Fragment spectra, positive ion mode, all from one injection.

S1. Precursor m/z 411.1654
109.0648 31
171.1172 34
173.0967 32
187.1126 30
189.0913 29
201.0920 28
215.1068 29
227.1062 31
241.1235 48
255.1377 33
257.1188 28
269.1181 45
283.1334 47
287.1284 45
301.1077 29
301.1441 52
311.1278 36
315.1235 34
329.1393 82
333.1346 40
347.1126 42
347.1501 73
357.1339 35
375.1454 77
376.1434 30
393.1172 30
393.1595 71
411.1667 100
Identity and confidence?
[M+H]+ of C20H26O9; a weak lead is Bruceine D, CC1=CC(=O)C(O)C2(C)C1CC1OC(=O)C(O)C3(O)C4(C)OCC13C2C(O)C4O or something close to it. (p = 0.69). Observed at 287 s.
Annotated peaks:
- 109.0648 = C7H9O+
- 171.1172 = C13H15+
- 173.0967 = C12H13O+
- 187.1126 = C13H15O+
- 189.0913 = C12H13O2+
- 201.0920 = C13H13O2+
- 215.1068 = C14H15O2+
- 227.1062 = C15H15O2+
- 241.1235 = C16H17O2+
- 255.1377 = C17H19O2+
- 269.1181 = C17H17O3+
- 283.1334 = C18H19O3+
- 287.1284 = C17H19O4+
- 301.1077 = C17H17O5+
- 301.1441 = C18H21O4+
- 311.1278 = C19H19O4+
- 315.1235 = C18H19O5+
- 329.1393 = C19H21O5+
- 333.1346 = C18H21O6+
- 347.1126 = C18H19O7+
- 347.1501 = C19H23O6+
- 357.1339 = C20H21O6+
- 375.1454 = C20H23O7+
- 411.1667 = C20H27O9+ (precursor)

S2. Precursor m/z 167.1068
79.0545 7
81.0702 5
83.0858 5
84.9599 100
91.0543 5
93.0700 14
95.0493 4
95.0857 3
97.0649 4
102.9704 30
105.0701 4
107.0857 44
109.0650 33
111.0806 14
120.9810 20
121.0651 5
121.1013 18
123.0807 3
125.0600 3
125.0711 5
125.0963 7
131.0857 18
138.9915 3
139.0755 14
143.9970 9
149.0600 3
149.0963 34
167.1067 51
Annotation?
Ion formula C10H15O2+; adduct and structure open. (p = 1.00). Observed at 285 s.
Annotated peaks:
- 79.0545 = C6H7+
- 81.0702 = C6H9+
- 83.0858 = C6H11+
- 91.0543 = C7H7+
- 93.0700 = C7H9+
- 95.0493 = C6H7O+
- 107.0857 = C8H11+
- 109.0650 = C7H9O+
- 111.0806 = C7H11O+
- 121.0651 = C8H9O+
- 121.1013 = C9H13+
- 125.0963 = C8H13O+
- 131.0857 = C10H11+
- 139.0755 = C8H11O2+
- 149.0963 = C10H13O+
- 167.1067 = C10H15O2+ (precursor)

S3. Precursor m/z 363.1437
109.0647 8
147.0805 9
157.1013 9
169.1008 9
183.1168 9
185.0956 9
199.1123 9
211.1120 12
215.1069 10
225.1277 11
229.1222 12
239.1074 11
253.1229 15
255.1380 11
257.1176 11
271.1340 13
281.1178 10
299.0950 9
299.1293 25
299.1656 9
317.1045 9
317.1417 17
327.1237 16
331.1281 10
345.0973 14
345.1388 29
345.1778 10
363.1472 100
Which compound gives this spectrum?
Losses from the precursor: 2 H2O to 327.1237. Low-mass fragments fit 157.1013 C12H13+, 109.0647 C7H9O+. Observed at 260 s.

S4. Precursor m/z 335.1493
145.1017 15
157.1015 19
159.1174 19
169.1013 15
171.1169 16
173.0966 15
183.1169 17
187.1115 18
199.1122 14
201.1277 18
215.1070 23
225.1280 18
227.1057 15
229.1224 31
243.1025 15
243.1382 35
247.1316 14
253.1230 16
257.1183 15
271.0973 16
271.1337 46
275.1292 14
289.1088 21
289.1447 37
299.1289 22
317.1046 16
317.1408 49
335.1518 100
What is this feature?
Losses from the precursor: 2 H2O to 299.1289, CH2O2 to 289.1447, CH2O2 + H2O to 271.1337, C6H8O6 to 159.1174. Low-mass fragments fit 171.1169 C13H15+, 169.1013 C13H13+, 159.1174 C12H15+, 157.1015 C12H13+, 145.1017 C11H13+. Observed at 290 s.

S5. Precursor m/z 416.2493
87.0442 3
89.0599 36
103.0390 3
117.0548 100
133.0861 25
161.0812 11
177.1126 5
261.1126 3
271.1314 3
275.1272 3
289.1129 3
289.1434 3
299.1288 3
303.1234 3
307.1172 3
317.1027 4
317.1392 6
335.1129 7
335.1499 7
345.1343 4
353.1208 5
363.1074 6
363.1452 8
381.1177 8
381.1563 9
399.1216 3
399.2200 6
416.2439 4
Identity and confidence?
[M+NH4]+ of C17H34O10; a weak lead is COC(=O)COCCOCCOCCOCCOCCOCCOCCO or something close to it. Likely class: Carboxylic acids and derivatives. (p = 0.52). Observed at 262 s.
Annotated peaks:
- 89.0599 = C4H9O2+
- 117.0548 = C5H9O3+
- 133.0861 = C6H13O3+
- 161.0812 = C7H13O4+
- 177.1126 = C8H17O4+
Candidates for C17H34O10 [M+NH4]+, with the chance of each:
- COC(=O)COCCOCCOCCOCCOCCOCCOCCO 38%
- not listed 62%

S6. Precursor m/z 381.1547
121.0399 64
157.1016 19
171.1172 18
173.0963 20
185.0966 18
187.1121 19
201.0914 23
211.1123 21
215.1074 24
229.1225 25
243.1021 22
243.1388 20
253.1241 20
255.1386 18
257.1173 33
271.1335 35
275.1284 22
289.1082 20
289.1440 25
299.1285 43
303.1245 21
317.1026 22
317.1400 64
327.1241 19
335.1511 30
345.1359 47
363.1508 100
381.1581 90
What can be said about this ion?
Losses from the precursor: 3 H2O to 327.1241, CH2O2 + H2O to 317.1400, C6H12O6 to 201.0914. Low-mass fragments fit 171.1172 C13H15+, 157.1016 C12H13+. Observed at 276 s.

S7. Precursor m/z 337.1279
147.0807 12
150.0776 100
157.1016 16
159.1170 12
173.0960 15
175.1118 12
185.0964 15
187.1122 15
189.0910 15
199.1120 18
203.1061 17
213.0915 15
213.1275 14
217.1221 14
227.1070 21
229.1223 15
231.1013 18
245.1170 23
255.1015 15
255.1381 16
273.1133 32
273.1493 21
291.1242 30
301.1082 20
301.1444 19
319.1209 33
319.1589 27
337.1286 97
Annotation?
Low-mass fragments fit 159.1170 C12H15+, 157.1016 C12H13+, 150.0776 C6H8N5+. Observed at 264 s.

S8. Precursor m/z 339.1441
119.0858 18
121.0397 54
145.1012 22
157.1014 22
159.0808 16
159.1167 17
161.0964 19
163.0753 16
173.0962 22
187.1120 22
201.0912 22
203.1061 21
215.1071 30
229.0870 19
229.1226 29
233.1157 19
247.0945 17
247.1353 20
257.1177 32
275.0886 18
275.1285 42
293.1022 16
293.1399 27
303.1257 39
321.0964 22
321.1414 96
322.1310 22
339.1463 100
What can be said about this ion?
C17H23O7+; most likely C17H22O7 as [M+H]+. No structure assigned. (p = 0.85). Observed at 262 s.
Annotated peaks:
- 119.0858 = C9H11+
- 145.1012 = C11H13+
- 157.1014 = C12H13+
- 159.0808 = C11H11O+
- 159.1167 = C12H15+
- 161.0964 = C11H13O+
- 163.0753 = C10H11O2+
- 173.0962 = C12H13O+
- 187.1120 = C13H15O+
- 201.0912 = C13H13O2+
- 203.1061 = C13H15O2+
- 215.1071 = C14H15O2+
- 229.0870 = C14H13O3+
- 229.1226 = C15H17O2+
- 257.1177 = C16H17O3+
- 275.1285 = C16H19O4+
- 293.1022 = C15H17O6+
- 339.1463 = C17H23O7+ (precursor)

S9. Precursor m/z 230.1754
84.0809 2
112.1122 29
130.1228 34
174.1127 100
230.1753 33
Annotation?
[M+H]+ of C12H23NO3, probably Icaridin, CCC(C)OC(=O)N1CCCCC1CCO. Likely class: Piperidines. (p = 0.81). Observed at 284 s.
Annotated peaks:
- 112.1122 = C7H14N+
- 130.1228 = C7H16NO+
- 174.1127 = C8H16NO3+
- 230.1753 = C12H24NO3+ (precursor)
Candidates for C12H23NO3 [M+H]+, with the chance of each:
- Icaridin, CCC(C)OC(=O)N1CCCCC1CCO 81%
- not listed 19%

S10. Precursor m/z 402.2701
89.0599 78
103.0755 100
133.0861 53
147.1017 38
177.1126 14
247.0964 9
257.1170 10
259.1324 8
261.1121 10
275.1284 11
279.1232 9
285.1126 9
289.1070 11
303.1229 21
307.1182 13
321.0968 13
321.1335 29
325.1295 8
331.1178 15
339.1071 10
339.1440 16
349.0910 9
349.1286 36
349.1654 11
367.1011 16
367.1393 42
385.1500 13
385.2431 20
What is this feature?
[M+NH4]+ of C17H36O9; a weak lead is COCCOCCOCCOCCOCCOCCOCCOCCO or something close to it. (p = 0.52). Observed at 256 s.
Annotated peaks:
- 89.0599 = C4H9O2+
- 103.0755 = C5H11O2+
- 133.0861 = C6H13O3+
- 147.1017 = C7H15O3+
- 177.1126 = C8H17O4+
- 385.2431 = C17H37O9+
Candidates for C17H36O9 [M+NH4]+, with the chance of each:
- COCCOCCOCCOCCOCCOCCOCCOCCO 35%
- not listed 65%

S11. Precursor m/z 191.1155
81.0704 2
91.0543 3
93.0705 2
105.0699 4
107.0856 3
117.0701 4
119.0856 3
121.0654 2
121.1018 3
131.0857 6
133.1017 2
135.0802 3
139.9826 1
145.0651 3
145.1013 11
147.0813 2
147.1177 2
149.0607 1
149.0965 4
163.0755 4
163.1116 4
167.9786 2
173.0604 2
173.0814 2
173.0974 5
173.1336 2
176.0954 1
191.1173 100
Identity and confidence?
Low-mass fragments fit 107.0856 C8H11+, 81.0704 C6H9+. Observed at 268 s.

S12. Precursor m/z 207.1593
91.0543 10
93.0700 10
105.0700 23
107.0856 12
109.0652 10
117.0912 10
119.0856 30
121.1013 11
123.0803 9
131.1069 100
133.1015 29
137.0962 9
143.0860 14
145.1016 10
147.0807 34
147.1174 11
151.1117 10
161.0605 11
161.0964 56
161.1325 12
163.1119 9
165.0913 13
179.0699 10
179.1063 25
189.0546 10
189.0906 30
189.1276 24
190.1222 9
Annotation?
C10H23O4+; most likely C10H22O4 as [M+H]+. No structure assigned. Observed at 284 s.

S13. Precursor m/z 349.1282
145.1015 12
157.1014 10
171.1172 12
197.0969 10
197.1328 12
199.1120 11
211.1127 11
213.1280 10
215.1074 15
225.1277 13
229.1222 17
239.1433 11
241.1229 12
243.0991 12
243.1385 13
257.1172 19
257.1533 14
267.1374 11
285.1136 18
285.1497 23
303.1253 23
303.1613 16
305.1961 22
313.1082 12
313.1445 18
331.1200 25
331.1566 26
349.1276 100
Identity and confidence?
C18H21O7+; most likely C18H20O7 as [M+H]+. No structure assigned. (p = 0.79). Observed at 291 s.
Annotated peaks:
- 145.1015 = C11H13+
- 157.1014 = C12H13+
- 171.1172 = C13H15+
- 197.0969 = C14H13O+
- 197.1328 = C15H17+
- 199.1120 = C14H15O+
- 211.1127 = C15H15O+
- 213.1280 = C15H17O+
- 215.1074 = C14H15O2+
- 225.1277 = C16H17O+
- 229.1222 = C15H17O2+
- 241.1229 = C16H17O2+
- 243.1385 = C16H19O2+
- 257.1172 = C16H17O3+
- 313.1082 = C18H17O5+
- 349.1276 = C18H21O7+ (precursor)

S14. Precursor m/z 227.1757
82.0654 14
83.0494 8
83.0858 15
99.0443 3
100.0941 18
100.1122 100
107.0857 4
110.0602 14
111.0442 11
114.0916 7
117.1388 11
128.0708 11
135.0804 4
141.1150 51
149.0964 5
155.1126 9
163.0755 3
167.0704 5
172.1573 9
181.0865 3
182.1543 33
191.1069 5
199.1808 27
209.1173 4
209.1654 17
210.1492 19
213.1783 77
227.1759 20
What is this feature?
Tentatively 1,8-diazacyclotetradecane-2,7-dione, O=C1CCCCC(=O)NCCCCCCN1 (C12H22N2O2, [M+H]+). (p = 0.56). Observed at 282 s.
Annotated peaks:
- 82.0654 = C5H8N+
- 83.0494 = C5H7O+
- 83.0858 = C6H11+
- 100.1122 = C6H14N+
- 110.0602 = C6H8NO+
- 111.0442 = C6H7O2+
- 114.0916 = C6H12NO+
- 117.1388 = C6H17N2+
- 128.0708 = C6H10NO2+
- 149.0964 = C10H13O+
- 182.1543 = C11H20NO+
- 199.1808 = C11H23N2O+
- 209.1654 = C12H21N2O+
- 210.1492 = C12H20NO2+
- 227.1759 = C12H23N2O2+ (precursor)
Candidates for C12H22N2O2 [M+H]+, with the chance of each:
- 1,8-diazacyclotetradecane-2,7-dione, O=C1CCCCC(=O)NCCCCCCN1 56%
- not listed 44%

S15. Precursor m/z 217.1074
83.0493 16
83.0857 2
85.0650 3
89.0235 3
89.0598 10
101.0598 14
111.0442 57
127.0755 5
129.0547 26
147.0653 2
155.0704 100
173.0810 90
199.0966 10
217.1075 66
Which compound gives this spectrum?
Tentatively Lactone G (AA-DEG), O=C1CCCCC(=O)OCCOCCO1 (C10H16O5, [M+H]+). (p = 0.63). Observed at 278 s.
Annotated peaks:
- 83.0493 = C5H7O+
- 89.0598 = C4H9O2+
- 101.0598 = C5H9O2+
- 111.0442 = C6H7O2+
- 127.0755 = C7H11O2+
- 129.0547 = C6H9O3+
- 155.0704 = C8H11O3+
- 173.0810 = C8H13O4+
- 199.0966 = C10H15O4+
- 217.1075 = C10H17O5+ (precursor)
Candidates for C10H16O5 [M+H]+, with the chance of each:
- Lactone G (AA-DEG), O=C1CCCCC(=O)OCCOCCO1 63%
- not listed 37%

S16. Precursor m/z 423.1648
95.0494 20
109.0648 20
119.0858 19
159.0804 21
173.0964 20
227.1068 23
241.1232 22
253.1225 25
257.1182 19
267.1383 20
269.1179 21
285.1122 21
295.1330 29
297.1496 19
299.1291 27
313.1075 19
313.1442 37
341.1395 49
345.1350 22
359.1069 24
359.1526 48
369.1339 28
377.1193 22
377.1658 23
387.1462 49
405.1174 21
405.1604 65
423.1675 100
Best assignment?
C21H27O9+; most likely C21H26O9 as [M+H]+. No structure assigned. Likely class: Prenol lipids. (p = 0.89). Observed at 272 s.
Annotated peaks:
- 95.0494 = C6H7O+
- 109.0648 = C7H9O+
- 119.0858 = C9H11+
- 159.0804 = C11H11O+
- 173.0964 = C12H13O+
- 227.1068 = C15H15O2+
- 241.1232 = C16H17O2+
- 253.1225 = C17H17O2+
- 257.1182 = C16H17O3+
- 267.1383 = C18H19O2+
- 269.1179 = C17H17O3+
- 285.1122 = C17H17O4+
- 295.1330 = C19H19O3+
- 297.1496 = C19H21O3+
- 299.1291 = C18H19O4+
- 313.1075 = C18H17O5+
- 313.1442 = C19H21O4+
- 341.1395 = C20H21O5+
- 369.1339 = C21H21O6+
- 423.1675 = C21H27O9+ (precursor)

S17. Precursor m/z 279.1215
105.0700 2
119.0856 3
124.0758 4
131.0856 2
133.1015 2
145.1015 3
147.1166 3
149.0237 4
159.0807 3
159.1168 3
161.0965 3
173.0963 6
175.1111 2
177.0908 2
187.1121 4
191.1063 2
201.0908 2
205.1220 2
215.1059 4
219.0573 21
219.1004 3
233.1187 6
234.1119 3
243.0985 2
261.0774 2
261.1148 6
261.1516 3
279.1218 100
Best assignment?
Losses from the precursor: C2H4O2 to 219.1004, CH2O2 + H2O to 215.1059. Low-mass fragments fit 159.1168 C12H15+, 147.1166 C11H15+, 145.1015 C11H13+, 133.1015 C10H13+, 131.0856 C10H11+, 124.0758 C7H10NO+, 119.0856 C9H11+, 105.0700 C8H9+. Observed at 274 s.

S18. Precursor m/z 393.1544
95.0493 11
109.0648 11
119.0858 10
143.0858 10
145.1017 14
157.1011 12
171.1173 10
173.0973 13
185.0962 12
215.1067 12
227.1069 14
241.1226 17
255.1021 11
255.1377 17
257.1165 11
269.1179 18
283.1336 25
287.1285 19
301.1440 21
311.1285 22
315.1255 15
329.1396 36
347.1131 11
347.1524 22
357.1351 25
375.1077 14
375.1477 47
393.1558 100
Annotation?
C20H25O8+; most likely C20H24O8 as [M+H]+. No structure assigned. (p = 0.88). Observed at 269 s.
Annotated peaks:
- 95.0493 = C6H7O+
- 109.0648 = C7H9O+
- 119.0858 = C9H11+
- 143.0858 = C11H11+
- 145.1017 = C11H13+
- 157.1011 = C12H13+
- 171.1173 = C13H15+
- 173.0973 = C12H13O+
- 185.0962 = C13H13O+
- 215.1067 = C14H15O2+
- 227.1069 = C15H15O2+
- 241.1226 = C16H17O2+
- 255.1021 = C16H15O3+
- 255.1377 = C17H19O2+
- 269.1179 = C17H17O3+
- 283.1336 = C18H19O3+
- 287.1285 = C17H19O4+
- 301.1440 = C18H21O4+
- 311.1285 = C19H19O4+
- 329.1396 = C19H21O5+
- 347.1131 = C18H19O7+
- 393.1558 = C20H25O8+ (precursor)

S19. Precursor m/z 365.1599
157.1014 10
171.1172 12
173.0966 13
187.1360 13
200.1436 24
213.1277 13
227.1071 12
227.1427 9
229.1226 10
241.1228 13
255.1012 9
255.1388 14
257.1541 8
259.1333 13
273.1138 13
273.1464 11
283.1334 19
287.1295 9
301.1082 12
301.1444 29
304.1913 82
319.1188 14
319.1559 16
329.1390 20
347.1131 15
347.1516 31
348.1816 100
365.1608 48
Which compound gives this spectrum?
C19H25O7+; most likely C19H24O7 as [M+H]+. No structure assigned. Observed at 292 s.

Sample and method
Source given for the study: environmental samples
Instrument: Q Exactive
Sample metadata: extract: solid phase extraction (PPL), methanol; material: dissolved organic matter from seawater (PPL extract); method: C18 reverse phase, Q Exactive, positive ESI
Title: Lab ETNP 2017 and 2018
Repository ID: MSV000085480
